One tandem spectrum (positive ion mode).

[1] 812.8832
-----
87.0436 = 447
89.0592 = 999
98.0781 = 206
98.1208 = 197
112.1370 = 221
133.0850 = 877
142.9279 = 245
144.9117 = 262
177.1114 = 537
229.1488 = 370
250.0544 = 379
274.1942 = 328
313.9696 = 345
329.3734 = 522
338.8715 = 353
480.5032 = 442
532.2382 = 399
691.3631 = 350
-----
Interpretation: Formula: undetermined. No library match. The spectrum may be mixed. tR 152 s. Energy setting: 35.

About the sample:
Species: Homo sapiens
MS platform: Obitrap ID-X Tribrid
Clinical group: deceased body donor
Material: tibial bone
Time: 219 days post-mortem
Decomposition stage: Skeletonised
Method: HILIC, positive ESI, metabolomics
Dataset: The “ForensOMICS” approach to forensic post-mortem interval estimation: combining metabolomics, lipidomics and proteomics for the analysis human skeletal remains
